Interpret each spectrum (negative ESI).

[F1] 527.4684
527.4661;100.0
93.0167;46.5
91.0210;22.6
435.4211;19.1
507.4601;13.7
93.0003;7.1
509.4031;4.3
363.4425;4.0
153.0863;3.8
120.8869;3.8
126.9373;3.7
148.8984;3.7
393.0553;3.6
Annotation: Ion formula C32H63O5-; adduct and structure open. Another ion of the same compound would help confirm this. tR 1240 s. CE 30.

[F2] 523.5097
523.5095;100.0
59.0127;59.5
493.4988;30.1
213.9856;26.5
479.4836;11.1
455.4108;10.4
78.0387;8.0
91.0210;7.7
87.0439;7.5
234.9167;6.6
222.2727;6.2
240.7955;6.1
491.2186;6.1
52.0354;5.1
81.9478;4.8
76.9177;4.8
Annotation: Best ion formula, uncertain: C34H67O3-. The call may need more than this one scan. Confidence 0.54. tR 1245 s. CE 30.
Peaks: 59.0127 = C2H3O2-; 479.4836 = C32H63O2- (loss of C2H4O); 493.4988 = C33H65O2- (loss of CH2O); 523.5095 = precursor

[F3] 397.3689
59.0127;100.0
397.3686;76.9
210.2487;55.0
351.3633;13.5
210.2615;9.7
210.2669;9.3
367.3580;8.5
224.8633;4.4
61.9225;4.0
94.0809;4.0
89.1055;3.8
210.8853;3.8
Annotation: Ion formula C25H49O3-; adduct and structure open. tR 1236 s. CE 30.

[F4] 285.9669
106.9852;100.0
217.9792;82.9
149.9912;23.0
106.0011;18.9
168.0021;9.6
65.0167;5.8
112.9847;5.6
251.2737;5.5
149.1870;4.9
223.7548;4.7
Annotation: Reads as inorganic or metal-containing ion. Confidence 0.80. tR 1237 s. CE 30.

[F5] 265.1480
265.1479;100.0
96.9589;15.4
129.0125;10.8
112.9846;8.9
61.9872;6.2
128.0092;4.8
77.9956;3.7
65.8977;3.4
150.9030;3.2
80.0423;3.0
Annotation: Ion formula C12H25O4S-; adduct and structure open. The spectrum may be mixed. tR 1237 s. CE 30.

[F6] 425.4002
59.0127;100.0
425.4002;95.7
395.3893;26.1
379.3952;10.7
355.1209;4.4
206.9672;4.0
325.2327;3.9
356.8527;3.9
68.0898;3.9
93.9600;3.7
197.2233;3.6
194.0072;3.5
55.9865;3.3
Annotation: Ion formula C27H53O3-; adduct and structure open. tR 1239 s. CE 30.

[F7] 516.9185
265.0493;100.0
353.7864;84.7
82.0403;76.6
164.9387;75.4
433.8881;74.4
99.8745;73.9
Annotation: Reads as inorganic or metal-containing ion. Confidence 0.65. tR 1234 s. CE 30.

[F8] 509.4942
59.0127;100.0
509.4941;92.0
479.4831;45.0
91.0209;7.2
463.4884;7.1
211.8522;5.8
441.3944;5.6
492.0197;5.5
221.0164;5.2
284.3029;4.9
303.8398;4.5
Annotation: Best ion formula, uncertain: C33H65O3-. tR 1241 s. CE 30.

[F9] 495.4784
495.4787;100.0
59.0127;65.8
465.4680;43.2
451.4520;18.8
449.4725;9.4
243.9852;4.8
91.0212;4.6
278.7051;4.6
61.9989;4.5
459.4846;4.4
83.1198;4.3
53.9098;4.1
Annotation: Ion formula C32H63O3-; adduct and structure open. Confidence 0.99. tR 1249 s. CE 30.
Peaks: 449.4725 = C31H61O- (loss of CH2O2); 451.4520 = C30H59O2- (loss of C2H4O); 465.4680 = C31H61O2- (loss of CH2O); 495.4787 = precursor

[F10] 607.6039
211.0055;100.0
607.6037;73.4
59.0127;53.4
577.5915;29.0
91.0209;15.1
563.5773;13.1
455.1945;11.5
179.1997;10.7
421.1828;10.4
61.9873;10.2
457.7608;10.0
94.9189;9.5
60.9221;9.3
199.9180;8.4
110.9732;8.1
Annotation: Best ion formula, uncertain: C40H79O3-. A better scan would help confirm this. tR 1242 s. CE 30.

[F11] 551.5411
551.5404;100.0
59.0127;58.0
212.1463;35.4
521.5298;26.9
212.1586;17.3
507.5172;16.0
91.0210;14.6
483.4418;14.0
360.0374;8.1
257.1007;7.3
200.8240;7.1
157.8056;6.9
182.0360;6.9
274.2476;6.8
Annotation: Best ion formula, uncertain: C36H71O3-. tR 1248 s. CE 30.

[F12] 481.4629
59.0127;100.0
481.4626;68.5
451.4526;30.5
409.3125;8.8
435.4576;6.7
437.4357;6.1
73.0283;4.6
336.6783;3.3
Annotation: Ion formula C31H61O3-; adduct and structure open. tR 1231 s. CE 30.

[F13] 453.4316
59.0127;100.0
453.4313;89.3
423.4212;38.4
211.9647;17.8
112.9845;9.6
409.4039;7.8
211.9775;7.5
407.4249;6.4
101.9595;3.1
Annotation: Ion formula C29H57O3-; adduct and structure open. tR 1234 s. CE 30.

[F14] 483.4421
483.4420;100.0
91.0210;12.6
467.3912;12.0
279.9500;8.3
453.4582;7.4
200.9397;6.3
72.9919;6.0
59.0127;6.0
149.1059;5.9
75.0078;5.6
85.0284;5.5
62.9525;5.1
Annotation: Best ion formula, uncertain: C30H59O4-. The spectrum may be mixed. tR 1246 s. CE 30.

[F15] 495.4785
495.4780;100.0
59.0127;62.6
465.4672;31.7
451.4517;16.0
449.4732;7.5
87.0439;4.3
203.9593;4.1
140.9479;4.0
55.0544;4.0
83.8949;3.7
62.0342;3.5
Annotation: Ion formula C32H63O3-; adduct and structure open. tR 1239 s. CE 30.

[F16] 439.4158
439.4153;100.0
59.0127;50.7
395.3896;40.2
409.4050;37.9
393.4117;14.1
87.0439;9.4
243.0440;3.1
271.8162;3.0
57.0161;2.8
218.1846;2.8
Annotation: Ion formula C28H55O3-; adduct and structure open. Confidence 0.99. tR 1237 s. CE 30.
Peaks: 395.3896 = C26H51O2- (loss of C2H4O); 409.4050 = C27H53O2- (loss of CH2O); 439.4153 = precursor

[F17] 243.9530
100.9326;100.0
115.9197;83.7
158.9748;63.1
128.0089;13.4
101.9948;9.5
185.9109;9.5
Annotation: Reads as inorganic or metal-containing ion. Confidence 0.80. tR 1247 s. CE 30.

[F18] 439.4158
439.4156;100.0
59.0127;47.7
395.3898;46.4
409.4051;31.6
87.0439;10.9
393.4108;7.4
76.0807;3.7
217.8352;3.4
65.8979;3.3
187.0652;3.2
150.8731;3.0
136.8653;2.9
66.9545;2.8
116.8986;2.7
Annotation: Ion formula C28H55O3-; adduct and structure open. Confidence 0.99. tR 1248 s. CE 30.
Peaks: 395.3898 = C26H51O2- (loss of C2H4O); 409.4051 = C27H53O2- (loss of CH2O); 439.4156 = precursor

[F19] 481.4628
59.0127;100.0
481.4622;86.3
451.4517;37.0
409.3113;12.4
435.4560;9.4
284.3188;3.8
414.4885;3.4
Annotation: Ion formula C31H61O3-; adduct and structure open. tR 1241 s. CE 30.

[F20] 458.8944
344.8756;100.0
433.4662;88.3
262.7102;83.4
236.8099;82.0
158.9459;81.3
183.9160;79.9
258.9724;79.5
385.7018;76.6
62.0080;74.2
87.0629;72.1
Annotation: Reads as inorganic or metal-containing ion. Confidence 0.65. tR 1236 s. CE 30.

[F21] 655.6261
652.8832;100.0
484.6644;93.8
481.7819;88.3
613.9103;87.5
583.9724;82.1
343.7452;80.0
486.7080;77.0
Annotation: Reads as inorganic or metal-containing ion. Confidence 0.65. tR 1232 s. CE 30.

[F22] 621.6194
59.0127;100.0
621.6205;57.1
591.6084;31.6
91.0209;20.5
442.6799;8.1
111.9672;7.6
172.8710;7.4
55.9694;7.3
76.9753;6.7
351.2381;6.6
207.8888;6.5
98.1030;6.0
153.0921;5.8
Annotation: Mass differences fit CH2O to 591.6084. Formula: undetermined. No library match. tR 1236 s. CE 30.

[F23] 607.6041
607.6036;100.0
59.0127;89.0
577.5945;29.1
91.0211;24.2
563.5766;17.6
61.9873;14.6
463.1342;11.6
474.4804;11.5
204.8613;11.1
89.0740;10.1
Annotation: Best ion formula, uncertain: C40H79O3-. tR 1231 s. CE 30.

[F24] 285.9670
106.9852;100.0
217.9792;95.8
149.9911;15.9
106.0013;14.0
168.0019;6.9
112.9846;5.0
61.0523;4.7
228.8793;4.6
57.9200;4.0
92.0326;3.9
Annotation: Reads as inorganic or metal-containing ion. Confidence 0.80. tR 1247 s. CE 30.

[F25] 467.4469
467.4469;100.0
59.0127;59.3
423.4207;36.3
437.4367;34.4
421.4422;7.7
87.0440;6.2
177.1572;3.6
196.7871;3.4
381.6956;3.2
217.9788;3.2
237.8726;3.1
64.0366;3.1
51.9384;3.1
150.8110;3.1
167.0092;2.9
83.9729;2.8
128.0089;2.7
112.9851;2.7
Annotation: Ion formula C30H59O3-; adduct and structure open. tR 1250 s. CE 30.

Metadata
Mass spectrometer: Thermo Q Exactive HF-X Orbitrap
This injection: run type: pooled QC; method: reversed phase C30, polarity switching; material: Blood (plasma); chromatography: Reversed phase; Thermo Accucore C30 (150 x 2.1 mm, 2.6 µm); sample source: Plasma VLDL Fraction
Project: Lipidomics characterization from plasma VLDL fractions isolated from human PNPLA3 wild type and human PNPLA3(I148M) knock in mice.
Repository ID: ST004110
